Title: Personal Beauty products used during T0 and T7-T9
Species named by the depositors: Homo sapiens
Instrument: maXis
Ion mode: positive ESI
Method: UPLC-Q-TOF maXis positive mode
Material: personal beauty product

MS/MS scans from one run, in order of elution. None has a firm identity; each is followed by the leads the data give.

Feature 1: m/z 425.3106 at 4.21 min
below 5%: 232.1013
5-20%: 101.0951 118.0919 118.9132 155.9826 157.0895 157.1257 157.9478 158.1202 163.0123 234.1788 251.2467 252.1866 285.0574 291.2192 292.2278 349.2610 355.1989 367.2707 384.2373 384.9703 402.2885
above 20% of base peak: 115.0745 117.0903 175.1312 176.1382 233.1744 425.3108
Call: Likely PPG (7), CC(O)COC(C)COC(C)COC(C)COC(C)COC(C)COC(C)CO (C21H44O8, [M+H]+). Likely class: Organooxygen compounds.
Candidates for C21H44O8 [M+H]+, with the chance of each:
0.83 PPG (7), CC(O)COC(C)COC(C)COC(C)COC(C)COC(C)COC(C)CO
0.05 CC(O)COCC(C)OCC(C)OCC(C)OCC(C)OCC(C)OCC(C)O
0.12 none of these
Peak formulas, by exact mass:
101.0951 = C6H13O+
115.0745 = C6H11O2+
117.0903 = C6H13O2+
175.1312 = C9H19O3+
233.1744 = C12H25O4+ (loss of C9H20O4)
349.2610 = C18H37O6+ (loss of C3H8O2)
367.2707 = C18H39O7+ (loss of C3H6O)
425.3108 = C21H45O8+ precursor

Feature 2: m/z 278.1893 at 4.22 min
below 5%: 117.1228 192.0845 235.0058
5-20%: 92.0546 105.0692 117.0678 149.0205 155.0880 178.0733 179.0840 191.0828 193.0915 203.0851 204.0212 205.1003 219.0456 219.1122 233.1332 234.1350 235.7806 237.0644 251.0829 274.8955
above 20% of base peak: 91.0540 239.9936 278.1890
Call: The ion is C20H24N+. Some main peaks are unassigned, so the spectrum may be mixed.

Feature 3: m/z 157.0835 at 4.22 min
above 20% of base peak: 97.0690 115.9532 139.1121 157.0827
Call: Ion formula probably C6H14NaO3+. This ion alone may not settle the call. Some main peaks are unassigned, so the spectrum may be mixed.

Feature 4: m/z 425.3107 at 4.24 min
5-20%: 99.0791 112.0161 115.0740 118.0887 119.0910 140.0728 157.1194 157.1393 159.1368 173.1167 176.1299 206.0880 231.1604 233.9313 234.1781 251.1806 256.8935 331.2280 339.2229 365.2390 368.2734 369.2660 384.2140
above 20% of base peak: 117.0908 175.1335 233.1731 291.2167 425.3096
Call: Likely PPG (7), CC(O)COC(C)COC(C)COC(C)COC(C)COC(C)COC(C)CO (C21H44O8, [M+H]+).
Candidates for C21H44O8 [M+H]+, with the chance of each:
0.85 PPG (7), CC(O)COC(C)COC(C)COC(C)COC(C)COC(C)COC(C)CO
0.15 none of these
Peak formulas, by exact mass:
99.0791 = C6H11O+
115.0740 = C6H11O2+
117.0908 = C6H13O2+
159.1368 = C9H19O2+
173.1167 = C9H17O3+
175.1335 = C9H19O3+
231.1604 = C12H23O4+ (loss of C9H22O4)
233.1731 = C12H25O4+ (loss of C9H20O4)
291.2167 = C15H31O5+ (loss of C6H14O3)
425.3096 = C21H45O8+ precursor

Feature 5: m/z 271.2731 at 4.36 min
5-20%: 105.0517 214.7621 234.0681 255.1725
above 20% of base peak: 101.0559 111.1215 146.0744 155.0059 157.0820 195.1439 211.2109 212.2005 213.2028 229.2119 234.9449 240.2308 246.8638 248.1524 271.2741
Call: Losses from the precursor: CH5N to 240.2308, C3H9N to 212.2005. No confident formula. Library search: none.

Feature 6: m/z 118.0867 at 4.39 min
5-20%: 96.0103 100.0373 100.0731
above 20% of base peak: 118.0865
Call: Ion formula probably C5H12NO2+.

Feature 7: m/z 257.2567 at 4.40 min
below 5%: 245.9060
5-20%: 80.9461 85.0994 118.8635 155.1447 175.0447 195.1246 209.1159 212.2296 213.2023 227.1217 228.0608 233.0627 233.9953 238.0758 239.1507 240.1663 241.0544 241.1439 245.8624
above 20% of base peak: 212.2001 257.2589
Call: Ion formula probably C15H33N2O+. A better scan would help confirm this.

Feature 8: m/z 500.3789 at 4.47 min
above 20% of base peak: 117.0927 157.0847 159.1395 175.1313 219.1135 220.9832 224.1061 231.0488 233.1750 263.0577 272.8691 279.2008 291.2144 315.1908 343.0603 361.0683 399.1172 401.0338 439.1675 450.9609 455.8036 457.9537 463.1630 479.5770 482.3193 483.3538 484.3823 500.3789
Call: The ion is C24H54NO9+. This ion alone may not settle the call. Some main peaks are unassigned, so the spectrum may be mixed.

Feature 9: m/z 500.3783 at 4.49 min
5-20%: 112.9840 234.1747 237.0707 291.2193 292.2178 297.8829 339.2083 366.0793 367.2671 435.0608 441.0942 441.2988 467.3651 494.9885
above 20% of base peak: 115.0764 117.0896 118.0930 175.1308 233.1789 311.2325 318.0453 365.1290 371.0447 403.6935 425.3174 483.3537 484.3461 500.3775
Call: Ion formula probably C24H54NO9+.

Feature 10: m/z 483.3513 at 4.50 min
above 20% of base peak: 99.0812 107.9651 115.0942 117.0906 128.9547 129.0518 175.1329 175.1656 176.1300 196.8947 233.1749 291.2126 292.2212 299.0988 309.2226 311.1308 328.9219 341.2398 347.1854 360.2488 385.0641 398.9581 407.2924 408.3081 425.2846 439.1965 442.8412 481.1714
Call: Likely PPG (8), CC(O)COC(C)COC(C)COC(C)COC(C)COC(C)COC(C)COC(C)CO (C24H50O9, [M+H]+). Some main peaks are unassigned, so the spectrum may be mixed.

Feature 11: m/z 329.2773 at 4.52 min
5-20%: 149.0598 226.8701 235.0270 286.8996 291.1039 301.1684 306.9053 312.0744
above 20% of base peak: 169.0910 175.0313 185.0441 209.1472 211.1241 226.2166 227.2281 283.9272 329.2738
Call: Ion formula probably C18H37N2O3+. A better scan would help confirm this. Some main peaks are unassigned, so the spectrum may be mixed.

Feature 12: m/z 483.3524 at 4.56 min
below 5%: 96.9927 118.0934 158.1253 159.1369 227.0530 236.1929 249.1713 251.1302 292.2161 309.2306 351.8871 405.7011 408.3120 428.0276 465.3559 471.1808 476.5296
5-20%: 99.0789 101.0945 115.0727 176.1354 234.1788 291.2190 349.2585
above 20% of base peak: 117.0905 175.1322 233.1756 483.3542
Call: [M+H]+ of C24H50O9; best candidate, uncertain: PPG (8), CC(O)COC(C)COC(C)COC(C)COC(C)COC(C)COC(C)COC(C)CO. Likely class: Organooxygen compounds.
Candidates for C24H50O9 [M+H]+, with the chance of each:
0.59 PPG (8), CC(O)COC(C)COC(C)COC(C)COC(C)COC(C)COC(C)COC(C)CO
0.06 CC(O)COC(C)COC(C)COC(C)COCC(C)OCC(C)OCC(C)OCC(C)O
0.06 OCCCOCCCOCCCOCCCOCCCOCCCOCCCOCCCO
0.29 none of these
Peak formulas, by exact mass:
99.0789 = C6H11O+
117.0905 = C6H13O2+
175.1322 = C9H19O3+
233.1756 = C12H25O4+
291.2190 = C15H31O5+ (loss of C9H20O4)
349.2585 = C18H37O6+ (loss of C6H14O3)
483.3542 = C24H51O9+ precursor

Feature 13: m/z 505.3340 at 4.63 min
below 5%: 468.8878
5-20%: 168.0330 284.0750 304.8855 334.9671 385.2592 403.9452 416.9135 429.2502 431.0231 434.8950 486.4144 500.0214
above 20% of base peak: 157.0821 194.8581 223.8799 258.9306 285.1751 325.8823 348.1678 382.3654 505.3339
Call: The ion is C24H50NaO9+. This ion alone may not settle the call. Some main peaks are unassigned, so the spectrum may be mixed.

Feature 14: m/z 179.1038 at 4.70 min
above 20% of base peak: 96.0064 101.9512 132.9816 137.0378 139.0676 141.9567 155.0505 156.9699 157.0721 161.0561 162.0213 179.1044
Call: The ion is C9H16NaO2+. This ion alone may not settle the call. Some main peaks are unassigned, so the spectrum may be mixed.

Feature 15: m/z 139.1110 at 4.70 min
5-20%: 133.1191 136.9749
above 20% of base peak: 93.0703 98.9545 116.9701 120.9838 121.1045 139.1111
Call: Ion formula probably C9H15O+.

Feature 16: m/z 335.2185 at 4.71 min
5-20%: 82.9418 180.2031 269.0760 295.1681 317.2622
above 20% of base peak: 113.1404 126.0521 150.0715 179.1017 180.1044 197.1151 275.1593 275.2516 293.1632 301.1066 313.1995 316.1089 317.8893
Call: Ion formula probably C18H32NaO4+. This ion alone may not settle the call. Some main peaks are unassigned, so the spectrum may be mixed.

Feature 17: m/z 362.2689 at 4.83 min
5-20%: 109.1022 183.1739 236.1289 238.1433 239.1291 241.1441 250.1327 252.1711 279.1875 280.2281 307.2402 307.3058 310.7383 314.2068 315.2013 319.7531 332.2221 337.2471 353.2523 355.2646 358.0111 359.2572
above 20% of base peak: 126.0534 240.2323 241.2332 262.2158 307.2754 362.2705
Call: Ion formula probably C22H36NO3+.
Peak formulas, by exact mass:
109.1022 = C8H13+
126.0534 = C6H8NO2+
183.1739 = C12H23O+ (loss of C10H13NO2)
236.1289 = C13H18NO3+ (loss of C9H18)
238.1433 = C13H20NO3+ (loss of C9H16)
240.2323 = C15H30NO+ (loss of C7H6O2)
262.2158 = C17H28NO+ (loss of C5H8O2)
280.2281 = C17H30NO2+ (loss of C5H6O)
332.2221 = C20H30NO3+ (loss of C2H6)
362.2705 = C22H36NO3+ precursor

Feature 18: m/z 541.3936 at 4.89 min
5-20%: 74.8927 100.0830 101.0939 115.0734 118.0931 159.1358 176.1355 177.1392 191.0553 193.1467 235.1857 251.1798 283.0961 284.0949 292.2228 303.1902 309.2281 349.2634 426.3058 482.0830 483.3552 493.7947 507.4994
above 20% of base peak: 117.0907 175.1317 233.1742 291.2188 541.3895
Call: Likely PPG (9), CC(O)COC(C)COC(C)COC(C)COC(C)COC(C)COC(C)COC(C)COC(C)CO (C27H56O10, [M+H]+). Likely class: Organooxygen compounds.
Candidates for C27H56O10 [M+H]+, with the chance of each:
0.85 PPG (9), CC(O)COC(C)COC(C)COC(C)COC(C)COC(C)COC(C)COC(C)COC(C)CO
0.15 none of these
Peak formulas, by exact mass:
117.0907 = C6H13O2+
175.1317 = C9H19O3+
191.0553 = C7H11O6+
233.1742 = C12H25O4+
251.1798 = C19H23+
291.2188 = C15H31O5+
309.2281 = C15H33O6+
483.3552 = C24H51O9+ (loss of C3H6O)
541.3895 = C27H57O10+ precursor

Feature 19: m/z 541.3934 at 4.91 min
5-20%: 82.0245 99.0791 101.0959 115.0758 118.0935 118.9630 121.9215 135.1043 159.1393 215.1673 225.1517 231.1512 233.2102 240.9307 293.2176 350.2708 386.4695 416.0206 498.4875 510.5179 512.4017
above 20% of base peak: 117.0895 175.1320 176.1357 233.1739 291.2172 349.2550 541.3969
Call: Likely PPG (9), CC(O)COC(C)COC(C)COC(C)COC(C)COC(C)COC(C)COC(C)COC(C)CO (C27H56O10, [M+H]+).
Candidates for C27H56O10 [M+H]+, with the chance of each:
0.85 PPG (9), CC(O)COC(C)COC(C)COC(C)COC(C)COC(C)COC(C)COC(C)COC(C)CO
0.15 none of these
Peak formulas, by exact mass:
99.0791 = C6H11O+
101.0959 = C6H13O+
115.0758 = C6H11O2+
117.0895 = C6H13O2+
175.1320 = C9H19O3+
233.1739 = C12H25O4+
233.2102 = C13H29O3+
291.2172 = C15H31O5+
349.2550 = C18H37O6+ (loss of C9H20O4)
541.3969 = C27H57O10+ precursor
